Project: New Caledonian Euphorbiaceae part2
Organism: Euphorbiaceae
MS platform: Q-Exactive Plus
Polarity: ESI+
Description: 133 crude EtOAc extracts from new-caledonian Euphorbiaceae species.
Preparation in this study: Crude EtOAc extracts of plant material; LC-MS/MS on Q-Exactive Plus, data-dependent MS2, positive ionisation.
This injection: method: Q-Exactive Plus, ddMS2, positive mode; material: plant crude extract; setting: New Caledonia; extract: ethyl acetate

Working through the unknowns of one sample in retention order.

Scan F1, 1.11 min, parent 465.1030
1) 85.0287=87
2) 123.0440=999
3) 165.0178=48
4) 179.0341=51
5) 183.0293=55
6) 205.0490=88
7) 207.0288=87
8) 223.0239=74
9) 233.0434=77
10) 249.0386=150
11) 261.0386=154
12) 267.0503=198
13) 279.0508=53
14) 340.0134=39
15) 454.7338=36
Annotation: Small ions: 123.0440 C7H7O2+, 85.0287 C4H5O2+.

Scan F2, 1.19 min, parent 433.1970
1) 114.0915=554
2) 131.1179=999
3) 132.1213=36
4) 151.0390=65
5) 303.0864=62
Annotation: Small ions: 131.1179 C6H15N2O+, 114.0915 C6H12NO+.

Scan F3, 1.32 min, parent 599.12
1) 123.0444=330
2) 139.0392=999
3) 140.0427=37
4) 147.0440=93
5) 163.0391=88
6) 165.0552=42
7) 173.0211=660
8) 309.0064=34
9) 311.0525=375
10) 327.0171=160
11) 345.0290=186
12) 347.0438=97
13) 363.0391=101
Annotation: Small ions: 139.0392 C7H7O3+, 123.0444 C7H7O2+.

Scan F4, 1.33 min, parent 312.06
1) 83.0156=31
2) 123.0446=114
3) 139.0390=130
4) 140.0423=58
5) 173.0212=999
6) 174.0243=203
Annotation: Small ions: 139.0390 C7H7O3+, 123.0446 C7H7O2+.

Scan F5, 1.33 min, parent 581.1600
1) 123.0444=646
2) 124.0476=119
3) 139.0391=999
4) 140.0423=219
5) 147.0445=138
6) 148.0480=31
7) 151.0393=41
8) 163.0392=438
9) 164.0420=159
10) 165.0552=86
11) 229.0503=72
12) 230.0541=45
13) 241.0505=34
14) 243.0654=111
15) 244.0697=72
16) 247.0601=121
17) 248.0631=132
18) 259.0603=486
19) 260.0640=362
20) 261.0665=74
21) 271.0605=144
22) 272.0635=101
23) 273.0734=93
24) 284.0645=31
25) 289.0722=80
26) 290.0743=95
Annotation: Small ions: 139.0391 C7H7O3+, 123.0444 C7H7O2+.

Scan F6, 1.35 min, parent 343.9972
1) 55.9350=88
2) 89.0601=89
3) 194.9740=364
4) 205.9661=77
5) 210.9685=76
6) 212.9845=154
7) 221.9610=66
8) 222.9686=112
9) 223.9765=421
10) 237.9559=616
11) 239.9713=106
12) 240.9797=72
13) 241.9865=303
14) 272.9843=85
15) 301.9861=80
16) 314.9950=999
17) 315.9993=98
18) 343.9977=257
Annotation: Reads as inorganic or metal-containing ion.

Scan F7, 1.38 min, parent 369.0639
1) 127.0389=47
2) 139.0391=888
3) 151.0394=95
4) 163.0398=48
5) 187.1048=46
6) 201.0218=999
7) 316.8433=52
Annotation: Small ions: 139.0391 C7H7O3+.

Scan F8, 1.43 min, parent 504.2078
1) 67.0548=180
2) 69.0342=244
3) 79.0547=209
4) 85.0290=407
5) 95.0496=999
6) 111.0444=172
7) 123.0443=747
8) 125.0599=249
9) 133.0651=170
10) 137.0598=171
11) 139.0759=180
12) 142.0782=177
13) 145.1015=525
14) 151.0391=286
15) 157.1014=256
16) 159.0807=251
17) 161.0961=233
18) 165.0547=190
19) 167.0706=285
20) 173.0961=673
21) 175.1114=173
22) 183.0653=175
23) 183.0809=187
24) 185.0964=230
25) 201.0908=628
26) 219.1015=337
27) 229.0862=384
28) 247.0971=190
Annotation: Small ions: 167.0706 C9H11O3+, 157.1014 C12H13+, 145.1015 C11H13+, 139.0759 C8H11O2+, 125.0599 C7H9O2+, 123.0443 C7H7O2+, 111.0444 C6H7O2+, 95.0496 C6H7O+, 85.0290 C4H5O2+, 79.0547 C6H7+, 67.0548 C5H7+.

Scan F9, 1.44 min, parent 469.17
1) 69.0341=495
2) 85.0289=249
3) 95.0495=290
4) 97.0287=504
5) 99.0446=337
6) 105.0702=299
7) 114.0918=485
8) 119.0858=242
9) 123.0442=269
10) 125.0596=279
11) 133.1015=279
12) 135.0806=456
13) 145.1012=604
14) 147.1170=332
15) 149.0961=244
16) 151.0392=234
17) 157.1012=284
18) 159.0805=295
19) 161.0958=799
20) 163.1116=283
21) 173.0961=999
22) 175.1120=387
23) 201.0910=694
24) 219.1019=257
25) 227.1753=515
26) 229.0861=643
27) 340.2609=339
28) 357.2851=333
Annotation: Small ions: 163.1116 C11H15O+, 157.1012 C12H13+, 149.0961 C10H13O+, 147.1170 C11H15+, 145.1012 C11H13+, 135.0806 C9H11O+, 133.1015 C10H13+, 125.0596 C7H9O2+, 123.0442 C7H7O2+, 119.0858 C9H11+, 114.0918 C6H12NO+, 105.0702 C8H9+, 99.0446 C5H7O2+, 97.0287 C5H5O2+, 95.0495 C6H7O+, 85.0289 C4H5O2+, 69.0341 C4H5O+.

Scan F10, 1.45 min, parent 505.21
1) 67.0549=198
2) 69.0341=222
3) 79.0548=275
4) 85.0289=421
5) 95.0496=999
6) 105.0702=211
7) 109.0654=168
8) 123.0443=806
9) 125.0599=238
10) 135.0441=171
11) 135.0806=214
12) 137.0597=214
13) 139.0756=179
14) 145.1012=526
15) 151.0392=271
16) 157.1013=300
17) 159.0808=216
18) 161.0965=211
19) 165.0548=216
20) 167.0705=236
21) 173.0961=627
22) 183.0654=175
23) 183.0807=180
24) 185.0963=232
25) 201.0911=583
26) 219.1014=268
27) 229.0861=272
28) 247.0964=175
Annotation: Likely formula C22H30O12 ([M+NH4]+, ion C22H34NO12+). The selected precursor is its M+1 isotope peak.

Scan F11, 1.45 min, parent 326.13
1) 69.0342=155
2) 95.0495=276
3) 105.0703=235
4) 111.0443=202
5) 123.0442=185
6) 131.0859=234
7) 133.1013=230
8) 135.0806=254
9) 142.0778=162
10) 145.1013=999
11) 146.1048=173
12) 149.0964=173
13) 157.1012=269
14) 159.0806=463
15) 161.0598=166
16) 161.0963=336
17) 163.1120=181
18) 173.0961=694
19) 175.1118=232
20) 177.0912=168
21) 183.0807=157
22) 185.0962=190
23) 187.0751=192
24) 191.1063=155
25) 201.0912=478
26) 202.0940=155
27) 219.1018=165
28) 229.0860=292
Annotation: Small ions: 157.1012 C12H13+, 145.1013 C11H13+, 135.0806 C9H11O+, 133.1013 C10H13+, 131.0859 C10H11+, 123.0442 C7H7O2+, 111.0443 C6H7O2+, 105.0703 C8H9+, 95.0495 C6H7O+.

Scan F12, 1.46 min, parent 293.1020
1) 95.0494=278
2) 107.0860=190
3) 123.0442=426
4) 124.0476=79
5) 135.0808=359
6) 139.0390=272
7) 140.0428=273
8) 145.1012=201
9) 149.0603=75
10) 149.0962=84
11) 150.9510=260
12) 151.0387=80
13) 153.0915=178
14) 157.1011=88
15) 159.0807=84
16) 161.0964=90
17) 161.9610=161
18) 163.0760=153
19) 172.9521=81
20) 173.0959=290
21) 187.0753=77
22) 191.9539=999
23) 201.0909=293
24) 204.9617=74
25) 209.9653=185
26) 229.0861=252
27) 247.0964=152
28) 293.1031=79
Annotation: Small ions: 157.1011 C12H13+, 153.0915 C9H13O2+, 149.0962 C10H13O+, 145.1012 C11H13+, 139.0390 C7H7O3+, 135.0808 C9H11O+, 123.0442 C7H7O2+, 107.0860 C8H11+, 95.0494 C6H7O+.

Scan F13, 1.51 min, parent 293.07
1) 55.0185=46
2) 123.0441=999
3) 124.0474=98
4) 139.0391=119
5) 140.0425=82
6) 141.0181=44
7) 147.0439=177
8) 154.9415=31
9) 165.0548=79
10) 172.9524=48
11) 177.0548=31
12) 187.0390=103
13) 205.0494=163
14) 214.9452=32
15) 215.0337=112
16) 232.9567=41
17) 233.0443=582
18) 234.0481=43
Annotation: Reads as metal adduct ion. A better scan would help confirm this.

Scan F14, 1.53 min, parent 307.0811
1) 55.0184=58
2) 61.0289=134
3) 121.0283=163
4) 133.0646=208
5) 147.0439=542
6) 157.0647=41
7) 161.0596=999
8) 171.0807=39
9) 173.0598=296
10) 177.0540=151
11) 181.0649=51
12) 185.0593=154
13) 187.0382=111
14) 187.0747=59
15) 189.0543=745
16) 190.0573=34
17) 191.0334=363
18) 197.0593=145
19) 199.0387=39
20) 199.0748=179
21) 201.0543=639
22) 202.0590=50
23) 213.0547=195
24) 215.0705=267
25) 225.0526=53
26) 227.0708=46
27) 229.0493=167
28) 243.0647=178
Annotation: Small ions: 133.0646 C9H9O+, 121.0283 C7H5O2+, 61.0289 C2H5O2+, 55.0184 C3H3O+.

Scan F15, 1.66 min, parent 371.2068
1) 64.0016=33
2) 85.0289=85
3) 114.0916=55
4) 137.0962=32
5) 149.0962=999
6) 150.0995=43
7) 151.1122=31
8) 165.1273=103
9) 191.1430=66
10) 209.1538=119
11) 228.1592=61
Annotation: Small ions: 165.1273 C11H17O+, 149.0962 C10H13O+, 114.0916 C6H12NO+, 85.0289 C4H5O2+.

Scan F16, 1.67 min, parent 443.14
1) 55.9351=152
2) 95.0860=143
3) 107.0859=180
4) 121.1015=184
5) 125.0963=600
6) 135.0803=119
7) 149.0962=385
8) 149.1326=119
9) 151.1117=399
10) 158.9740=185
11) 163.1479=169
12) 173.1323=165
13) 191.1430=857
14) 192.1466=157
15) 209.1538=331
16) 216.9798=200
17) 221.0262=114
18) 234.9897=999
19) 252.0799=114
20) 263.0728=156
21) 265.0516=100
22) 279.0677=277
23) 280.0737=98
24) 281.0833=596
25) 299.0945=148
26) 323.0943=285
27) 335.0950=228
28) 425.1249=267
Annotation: Small ions: 173.1323 C13H17+, 151.1117 C10H15O+, 149.1326 C11H17+, 149.0962 C10H13O+, 135.0803 C9H11O+, 125.0963 C8H13O+, 121.1015 C9H13+, 107.0859 C8H11+, 95.0860 C7H11+.

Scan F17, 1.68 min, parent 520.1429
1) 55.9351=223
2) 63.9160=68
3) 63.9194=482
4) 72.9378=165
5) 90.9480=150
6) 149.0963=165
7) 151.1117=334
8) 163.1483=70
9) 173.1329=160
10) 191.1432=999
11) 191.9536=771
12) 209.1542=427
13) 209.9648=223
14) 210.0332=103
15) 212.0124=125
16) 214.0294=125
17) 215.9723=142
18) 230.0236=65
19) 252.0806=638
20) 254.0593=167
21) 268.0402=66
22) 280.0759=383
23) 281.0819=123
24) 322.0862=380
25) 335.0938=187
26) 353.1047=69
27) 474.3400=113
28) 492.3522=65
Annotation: Small ions: 173.1329 C13H17+, 163.1483 C12H19+, 151.1117 C10H15O+, 149.0963 C10H13O+.

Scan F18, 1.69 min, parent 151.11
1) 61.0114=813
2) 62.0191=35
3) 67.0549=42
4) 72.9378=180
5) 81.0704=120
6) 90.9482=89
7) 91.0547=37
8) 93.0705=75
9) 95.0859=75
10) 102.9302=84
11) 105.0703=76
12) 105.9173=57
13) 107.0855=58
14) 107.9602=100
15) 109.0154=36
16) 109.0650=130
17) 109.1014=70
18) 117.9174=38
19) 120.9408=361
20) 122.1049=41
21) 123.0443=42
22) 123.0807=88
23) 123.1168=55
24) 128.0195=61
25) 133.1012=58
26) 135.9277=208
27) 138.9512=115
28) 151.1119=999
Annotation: Small ions: 133.1012 C10H13+, 123.1168 C9H15+, 109.1014 C8H13+, 109.0650 C7H9O+, 107.0855 C8H11+, 105.0703 C8H9+, 95.0859 C7H11+, 93.0705 C7H9+, 81.0704 C6H9+.

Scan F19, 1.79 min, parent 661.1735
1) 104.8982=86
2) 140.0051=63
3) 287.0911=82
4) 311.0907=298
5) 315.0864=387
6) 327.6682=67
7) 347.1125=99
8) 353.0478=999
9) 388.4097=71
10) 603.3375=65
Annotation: No confident match or formula.
